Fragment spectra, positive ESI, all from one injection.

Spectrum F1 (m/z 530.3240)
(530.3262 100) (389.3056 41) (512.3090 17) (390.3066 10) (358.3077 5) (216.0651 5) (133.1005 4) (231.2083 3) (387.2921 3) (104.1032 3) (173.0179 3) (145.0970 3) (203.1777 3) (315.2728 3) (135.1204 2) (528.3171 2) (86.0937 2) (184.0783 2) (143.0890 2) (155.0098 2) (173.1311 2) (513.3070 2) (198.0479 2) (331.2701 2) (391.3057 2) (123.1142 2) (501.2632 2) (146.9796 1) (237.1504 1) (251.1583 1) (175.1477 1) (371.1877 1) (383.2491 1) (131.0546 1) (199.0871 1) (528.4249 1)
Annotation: Precursor loses C2H8NO4P to 389.3056. By mass alone: 133.1005 C10H13+. It comes off at 475 s.

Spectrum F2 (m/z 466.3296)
(466.3292 100) [precursor] (423.2857 23) [C21H44O6P+] (464.3140 23) (448.3191 13) [C23H47NO5P+] (173.0197 7) [C3H10O6P+] (292.2984 5) [C20H38N+] (327.2882 5) [C20H39O3+] (424.2904 5) (155.0099 3) [C3H8O5P+] (98.9819 3) (449.3236 2) (142.0241 2) (450.2974 2) [C22H45NO6P+] (293.3034 2) (310.3097 2) [C20H40NO+] (313.2755 1) (446.3005 1) (125.1301 1) (307.2993 1) [C21H39O+] (111.1151 1) (97.0977 1) (83.0835 1) (124.0127 1) (328.2938 1) (405.2714 1) (390.2752 1) (425.2894 1) (95.0836 1) (407.2576 1) (449.2590 1) (75.0410 1) (325.3123 1) (296.2913 1) (251.2762 1) (130.0469 1)
Annotation: Likely the lipid LPE O-18:1 (C23H48NO6P, [M+H]+). It comes off at 476 s.

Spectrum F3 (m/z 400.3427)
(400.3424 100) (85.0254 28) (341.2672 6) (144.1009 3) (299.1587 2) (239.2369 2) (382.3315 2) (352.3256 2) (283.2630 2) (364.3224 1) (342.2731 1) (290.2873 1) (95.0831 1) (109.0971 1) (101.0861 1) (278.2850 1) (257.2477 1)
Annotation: The ion is C23H46NO4+. This scan alone may not settle the call. It comes off at 476 s.

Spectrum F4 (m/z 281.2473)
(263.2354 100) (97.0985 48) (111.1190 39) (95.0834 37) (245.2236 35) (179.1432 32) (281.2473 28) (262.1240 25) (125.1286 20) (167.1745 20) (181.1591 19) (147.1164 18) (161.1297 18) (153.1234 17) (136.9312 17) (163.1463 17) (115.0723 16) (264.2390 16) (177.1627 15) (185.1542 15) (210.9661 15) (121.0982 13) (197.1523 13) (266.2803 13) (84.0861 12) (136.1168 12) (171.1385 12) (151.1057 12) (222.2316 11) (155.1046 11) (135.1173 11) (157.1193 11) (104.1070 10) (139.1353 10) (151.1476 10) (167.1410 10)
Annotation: The ion is C18H33O2+. Some main peaks are unassigned, so the spectrum may be mixed. It comes off at 476 s.

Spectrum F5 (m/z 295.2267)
(277.2158 100) [C18H29O2+] (278.2182 33) (293.2956 31) (295.2270 27) [precursor] (136.9296 21) (179.1385 17) (151.1106 14) [C10H15O+] (241.1943 12) [C18H25+] (163.1481 11) [C12H19+] (125.0950 10) [C8H13O+] (173.1336 10) (81.0658 9) (137.0996 9) (149.1290 8) (111.0394 8) (207.1355 8) (137.1316 8) [C10H17+] (242.2008 8) (136.0604 7) (181.1204 7) (259.1019 7) (285.1294 7) (79.0508 7) (159.9751 7) (238.9900 7) (239.2398 7) (240.0726 7) (271.2293 7) (141.1120 7) (232.2143 7) (262.8193 7) (279.2239 7) (99.0773 6) (241.1165 6) (265.1316 6) (153.1223 6)
Annotation: The ion is C18H31O3+. It comes off at 476 s.

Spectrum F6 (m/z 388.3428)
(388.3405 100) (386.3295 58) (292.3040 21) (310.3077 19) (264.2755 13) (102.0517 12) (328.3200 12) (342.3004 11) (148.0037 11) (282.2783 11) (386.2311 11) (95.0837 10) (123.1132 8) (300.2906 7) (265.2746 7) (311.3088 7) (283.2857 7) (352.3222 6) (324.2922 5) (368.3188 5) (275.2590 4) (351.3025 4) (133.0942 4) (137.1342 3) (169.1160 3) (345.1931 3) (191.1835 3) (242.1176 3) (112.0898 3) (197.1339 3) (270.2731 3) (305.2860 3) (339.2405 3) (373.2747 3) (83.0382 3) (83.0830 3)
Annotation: Tentative composition C22H46NO4+. This scan alone may not settle the call. It comes off at 477 s.

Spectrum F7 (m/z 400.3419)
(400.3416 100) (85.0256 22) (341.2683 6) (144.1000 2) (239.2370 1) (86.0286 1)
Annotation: The ion is C23H46NO4+. This scan alone may not settle the call. It comes off at 478 s.

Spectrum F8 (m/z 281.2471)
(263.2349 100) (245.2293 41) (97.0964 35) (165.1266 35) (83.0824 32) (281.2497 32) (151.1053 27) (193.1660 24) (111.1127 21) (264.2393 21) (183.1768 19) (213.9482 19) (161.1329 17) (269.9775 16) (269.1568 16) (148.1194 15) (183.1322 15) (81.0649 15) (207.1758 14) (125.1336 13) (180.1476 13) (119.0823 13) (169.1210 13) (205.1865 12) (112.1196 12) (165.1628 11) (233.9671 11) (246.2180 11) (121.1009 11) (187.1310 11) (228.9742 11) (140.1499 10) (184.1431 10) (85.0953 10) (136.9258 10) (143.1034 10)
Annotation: A weak lead: FA 18:2, C18H32O2, [M+H]+. Some main peaks are unassigned, so the spectrum may be mixed. It comes off at 478 s.

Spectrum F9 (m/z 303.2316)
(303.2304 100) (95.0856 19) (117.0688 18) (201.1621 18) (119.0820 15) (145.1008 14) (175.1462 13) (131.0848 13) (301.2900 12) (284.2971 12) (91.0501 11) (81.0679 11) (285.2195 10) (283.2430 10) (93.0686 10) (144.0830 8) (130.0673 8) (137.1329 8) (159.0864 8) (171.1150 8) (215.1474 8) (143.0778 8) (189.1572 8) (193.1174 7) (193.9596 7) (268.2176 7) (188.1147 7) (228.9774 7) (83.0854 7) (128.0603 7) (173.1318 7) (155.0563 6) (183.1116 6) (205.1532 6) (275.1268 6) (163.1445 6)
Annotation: The ion is C20H31O2+. It comes off at 479 s.

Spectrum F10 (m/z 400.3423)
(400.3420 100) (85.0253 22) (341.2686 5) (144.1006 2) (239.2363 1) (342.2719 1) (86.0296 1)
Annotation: The ion is C23H46NO4+. This scan alone may not settle the call. It comes off at 479 s.

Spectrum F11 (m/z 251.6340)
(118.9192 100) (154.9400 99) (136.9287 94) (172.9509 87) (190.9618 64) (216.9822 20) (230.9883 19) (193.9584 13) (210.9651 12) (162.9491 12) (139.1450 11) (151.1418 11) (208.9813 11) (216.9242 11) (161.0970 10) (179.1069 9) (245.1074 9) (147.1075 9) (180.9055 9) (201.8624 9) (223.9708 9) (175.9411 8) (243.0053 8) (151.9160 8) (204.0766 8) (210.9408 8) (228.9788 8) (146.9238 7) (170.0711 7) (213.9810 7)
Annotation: Reads as inorganic or metal-containing ion. It comes off at 480 s.

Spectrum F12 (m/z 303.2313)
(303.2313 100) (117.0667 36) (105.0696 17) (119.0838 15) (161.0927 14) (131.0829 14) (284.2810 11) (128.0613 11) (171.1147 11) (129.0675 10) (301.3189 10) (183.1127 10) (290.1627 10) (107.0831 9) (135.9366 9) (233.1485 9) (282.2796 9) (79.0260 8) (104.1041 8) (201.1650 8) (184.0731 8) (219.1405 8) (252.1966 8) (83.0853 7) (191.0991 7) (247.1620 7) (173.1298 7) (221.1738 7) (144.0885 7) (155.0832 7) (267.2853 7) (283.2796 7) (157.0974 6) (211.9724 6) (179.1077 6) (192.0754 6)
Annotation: Tentative composition C20H31O2+. It comes off at 480 s.

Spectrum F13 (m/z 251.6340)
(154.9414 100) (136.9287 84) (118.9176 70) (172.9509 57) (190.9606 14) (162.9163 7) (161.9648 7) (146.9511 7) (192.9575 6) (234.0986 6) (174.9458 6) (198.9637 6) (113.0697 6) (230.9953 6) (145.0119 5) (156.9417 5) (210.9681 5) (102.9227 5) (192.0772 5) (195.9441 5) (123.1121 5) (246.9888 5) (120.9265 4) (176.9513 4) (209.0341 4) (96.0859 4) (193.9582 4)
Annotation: Reads as inorganic or metal-containing ion. It comes off at 481 s.

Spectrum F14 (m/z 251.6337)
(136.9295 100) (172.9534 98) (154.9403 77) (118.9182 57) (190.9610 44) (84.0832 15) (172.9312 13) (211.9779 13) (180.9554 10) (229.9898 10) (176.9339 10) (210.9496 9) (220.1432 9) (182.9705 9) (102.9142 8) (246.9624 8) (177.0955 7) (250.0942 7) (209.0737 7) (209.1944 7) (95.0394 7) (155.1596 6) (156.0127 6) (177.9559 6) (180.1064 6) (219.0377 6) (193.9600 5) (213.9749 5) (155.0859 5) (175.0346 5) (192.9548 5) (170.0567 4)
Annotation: Reads as inorganic or metal-containing ion. It comes off at 482 s.

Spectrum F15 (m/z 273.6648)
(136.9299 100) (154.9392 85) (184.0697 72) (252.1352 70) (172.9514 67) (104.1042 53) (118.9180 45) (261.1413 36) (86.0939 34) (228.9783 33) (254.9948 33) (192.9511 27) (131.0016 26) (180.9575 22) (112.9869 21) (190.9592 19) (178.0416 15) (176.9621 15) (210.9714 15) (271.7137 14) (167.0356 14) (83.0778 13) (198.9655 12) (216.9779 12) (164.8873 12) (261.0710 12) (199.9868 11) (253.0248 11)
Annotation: Reads as inorganic or metal-containing ion. It comes off at 484 s.

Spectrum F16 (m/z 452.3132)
(452.3140 100) [precursor] (280.3000 42) [C19H38N+] (298.3067 10) (450.3575 7) (378.2745 6) [C19H41NO4P+] (434.3037 6) [C22H45NO5P+] (281.3051 3) (299.3170 3) (142.0270 2) (155.0086 2) (409.2735 2) (280.2512 2) (435.3039 1) (436.3296 1) (450.2936 1) (252.1389 1) (319.6977 1) (156.8755 1) (197.2164 1) (388.1897 1) (75.0403 1) (355.1380 1) (206.1771 1) (198.0467 1) (203.1069 1) (309.2298 1) (405.1890 1) (137.0912 1) (229.0271 1) (133.0840 1) (231.9955 1) (342.1625 1) (230.1593 1) (422.2668 1) (435.3703 1) (438.5260 1)
Annotation: Tentative composition C22H47NO6P+. This scan alone may not settle the call. It comes off at 484 s.

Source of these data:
Source: Mus musculus
Instrument: maXis
Preparation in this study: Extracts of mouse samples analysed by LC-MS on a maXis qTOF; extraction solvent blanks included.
Genotype: Iga knockout
Model: MUP-uPA
Dataset: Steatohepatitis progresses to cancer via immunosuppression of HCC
Keywords: HCC, NAFLD, NASH
Accession: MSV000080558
